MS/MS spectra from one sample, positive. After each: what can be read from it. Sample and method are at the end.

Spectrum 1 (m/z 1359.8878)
167.0677:112[C7H12NaO3+]  211.0940:165[C9H16NaO4+]  281.1725:97[C14H26NaO4+]  335.2178:100  363.1767:99[C27H23O+]  463.3018:48[C34H39O+]  477.3235:61[C28H45O6+]  495.3293:999  496.3328:350  497.3348:59
Annotation?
Tentative composition C74H128NaO20+. Estimated probability 0.61. Eluted at 1312 s.
Chance of each structure for C74H128O20 [M+Na]+: 0.30 Misakinolide A, COC1CC(C)OC(CCC(C)C(O)C(C)C2OC(=O)C(C)=CCC(O)CC3C=CCC(CC(OC)C(C)C(O)CC(O)C(C)C(C(C)C(O)C(C)CCC4CC(OC)CC(C)O4)OC(=O)C(C)=CCC(O)CC4C=CCC(CC(OC)C(C)C(O)CC(O)C2C)O4)O3)C1; 0.70 other

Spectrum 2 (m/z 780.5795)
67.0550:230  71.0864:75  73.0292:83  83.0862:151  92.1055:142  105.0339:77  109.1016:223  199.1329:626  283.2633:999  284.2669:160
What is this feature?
Fragments with one fitting formula: 109.1016 C8H13+, 83.0862 C6H11+, 73.0292 C3H5O2+, 71.0864 C5H11+, 67.0550 C5H7+. Eluted at 1161 s.

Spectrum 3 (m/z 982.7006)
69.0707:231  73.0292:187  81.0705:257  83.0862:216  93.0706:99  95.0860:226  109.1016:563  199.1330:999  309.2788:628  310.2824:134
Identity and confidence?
Fragments with one fitting formula: 109.1016 C8H13+, 95.0860 C7H11+, 93.0706 C7H9+, 83.0862 C6H11+, 81.0705 C6H9+, 73.0292 C3H5O2+, 69.0707 C5H9+. Eluted at 1128 s.

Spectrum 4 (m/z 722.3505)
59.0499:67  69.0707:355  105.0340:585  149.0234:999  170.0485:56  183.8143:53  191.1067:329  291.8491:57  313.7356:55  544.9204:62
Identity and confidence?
Fragments with one fitting formula: 69.0707 C5H9+, 59.0499 C3H7O+. Eluted at 1144 s.

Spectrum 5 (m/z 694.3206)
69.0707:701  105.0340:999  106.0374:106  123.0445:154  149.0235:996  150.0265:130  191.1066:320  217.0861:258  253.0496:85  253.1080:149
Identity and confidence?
Fragments with one fitting formula: 123.0445 C7H7O2+, 69.0707 C5H9+. Eluted at 1229 s.

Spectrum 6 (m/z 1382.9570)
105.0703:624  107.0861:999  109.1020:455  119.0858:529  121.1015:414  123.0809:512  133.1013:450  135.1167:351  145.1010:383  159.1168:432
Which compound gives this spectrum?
Tentative composition C76H134NO20+. The selected precursor is its M+2 isotope peak. Estimated probability 0.73. Eluted at 1160 s.

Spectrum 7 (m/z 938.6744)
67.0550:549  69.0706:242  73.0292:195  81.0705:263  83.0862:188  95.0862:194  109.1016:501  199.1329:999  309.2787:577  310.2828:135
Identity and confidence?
Fragments with one fitting formula: 109.1016 C8H13+, 95.0862 C7H11+, 83.0862 C6H11+, 81.0705 C6H9+, 73.0292 C3H5O2+, 69.0706 C5H9+, 67.0550 C5H7+. Eluted at 1143 s.

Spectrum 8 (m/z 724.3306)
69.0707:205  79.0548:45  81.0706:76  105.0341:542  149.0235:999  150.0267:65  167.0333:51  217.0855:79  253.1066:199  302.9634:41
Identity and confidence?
Fragments with one fitting formula: 81.0706 C6H9+, 69.0707 C5H9+. Eluted at 1104 s.

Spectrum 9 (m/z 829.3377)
69.0708:406[C5H9+]  92.1055:305  120.1341:51  149.0236:999[C8H5O3+]  167.0345:81[C8H7O4+]  194.0049:58  217.0855:132  235.0960:104[C11H16NaO4+]  253.1054:226[C11H18NaO5+]  731.7601:59
Which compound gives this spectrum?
Tentative composition C44H54NaO14+. Another ion of the same compound would help confirm this. Estimated probability 0.65. Eluted at 1127 s.

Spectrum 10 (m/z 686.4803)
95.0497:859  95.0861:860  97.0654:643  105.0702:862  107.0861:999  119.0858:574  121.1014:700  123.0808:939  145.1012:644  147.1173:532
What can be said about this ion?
Fragments with one fitting formula: 147.1173 C11H15+, 145.1012 C11H13+, 123.0808 C8H11O+, 121.1014 C9H13+, 119.0858 C9H11+, 107.0861 C8H11+, 105.0702 C8H9+, 97.0654 C6H9O+, 95.0861 C7H11+, 95.0497 C6H7O+. Eluted at 1167 s.

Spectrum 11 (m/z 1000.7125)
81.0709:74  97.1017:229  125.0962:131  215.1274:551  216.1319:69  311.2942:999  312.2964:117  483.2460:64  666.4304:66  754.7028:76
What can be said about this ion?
Fragments with one fitting formula: 97.1017 C7H13+, 81.0709 C6H9+. Eluted at 1241 s.

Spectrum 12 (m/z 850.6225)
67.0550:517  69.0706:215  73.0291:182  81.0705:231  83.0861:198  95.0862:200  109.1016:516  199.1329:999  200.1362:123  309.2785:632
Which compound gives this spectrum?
Fragments with one fitting formula: 109.1016 C8H13+, 95.0862 C7H11+, 83.0861 C6H11+, 81.0705 C6H9+, 73.0291 C3H5O2+, 69.0706 C5H9+, 67.0550 C5H7+. Eluted at 1198 s.

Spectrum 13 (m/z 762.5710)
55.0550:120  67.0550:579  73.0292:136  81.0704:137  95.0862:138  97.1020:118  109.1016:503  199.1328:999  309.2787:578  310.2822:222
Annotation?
Fragments with one fitting formula: 109.1016 C8H13+, 97.1020 C7H13+, 95.0862 C7H11+, 81.0704 C6H9+, 73.0292 C3H5O2+, 67.0550 C5H7+, 55.0550 C4H7+. Eluted at 1236 s.

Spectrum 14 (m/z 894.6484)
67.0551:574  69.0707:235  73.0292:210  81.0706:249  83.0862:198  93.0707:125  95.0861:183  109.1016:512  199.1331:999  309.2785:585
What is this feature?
Fragments with one fitting formula: 109.1016 C8H13+, 95.0861 C7H11+, 93.0707 C7H9+, 83.0862 C6H11+, 81.0706 C6H9+, 73.0292 C3H5O2+, 69.0707 C5H9+, 67.0551 C5H7+. Eluted at 1179 s.

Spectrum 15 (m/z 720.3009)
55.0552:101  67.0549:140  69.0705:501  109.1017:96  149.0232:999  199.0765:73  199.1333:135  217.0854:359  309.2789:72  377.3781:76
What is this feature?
Fragments with one fitting formula: 109.1017 C8H13+, 69.0705 C5H9+, 67.0549 C5H7+. Eluted at 1262 s.

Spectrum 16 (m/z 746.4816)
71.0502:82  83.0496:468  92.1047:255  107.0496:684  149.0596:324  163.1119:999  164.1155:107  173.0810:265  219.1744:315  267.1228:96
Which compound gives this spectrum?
Fragments with one fitting formula: 107.0496 C7H7O+, 83.0496 C5H7O+. Eluted at 1205 s.

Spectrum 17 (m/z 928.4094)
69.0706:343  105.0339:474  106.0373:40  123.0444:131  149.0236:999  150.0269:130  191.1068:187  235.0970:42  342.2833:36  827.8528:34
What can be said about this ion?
Fragments with one fitting formula: 123.0444 C7H7O2+, 69.0706 C5H9+. Eluted at 1225 s.

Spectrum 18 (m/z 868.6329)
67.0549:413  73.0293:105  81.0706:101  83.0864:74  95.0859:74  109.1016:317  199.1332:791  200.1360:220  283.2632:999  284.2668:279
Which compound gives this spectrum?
Fragments with one fitting formula: 109.1016 C8H13+, 95.0859 C7H11+, 83.0864 C6H11+, 81.0706 C6H9+, 73.0293 C3H5O2+, 67.0549 C5H7+. Eluted at 1104 s.

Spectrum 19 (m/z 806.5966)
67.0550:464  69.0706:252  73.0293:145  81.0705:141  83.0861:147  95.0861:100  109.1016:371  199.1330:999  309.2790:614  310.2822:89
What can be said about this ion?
Fragments with one fitting formula: 109.1016 C8H13+, 95.0861 C7H11+, 83.0861 C6H11+, 81.0705 C6H9+, 73.0293 C3H5O2+, 69.0706 C5H9+, 67.0550 C5H7+. Eluted at 1222 s.

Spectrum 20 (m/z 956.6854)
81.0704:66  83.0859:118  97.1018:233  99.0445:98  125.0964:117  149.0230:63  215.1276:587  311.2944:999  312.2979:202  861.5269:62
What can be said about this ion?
Fragments with one fitting formula: 125.0964 C8H13O+, 99.0445 C5H7O2+, 97.1018 C7H13+, 83.0859 C6H11+, 81.0704 C6H9+. Eluted at 1263 s.

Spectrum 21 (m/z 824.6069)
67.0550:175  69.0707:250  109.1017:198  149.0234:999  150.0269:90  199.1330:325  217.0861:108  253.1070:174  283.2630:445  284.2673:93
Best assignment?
Fragments with one fitting formula: 109.1017 C8H13+, 69.0707 C5H9+, 67.0550 C5H7+. Eluted at 1126 s.

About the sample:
Organism or sample type: Theonella swinhoei
Instrument: Q Exactive
Preparation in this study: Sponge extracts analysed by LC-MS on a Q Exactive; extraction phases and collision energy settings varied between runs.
Run details: material: sponge tissue
Data set: Theonella swinhoei (white chemotype)
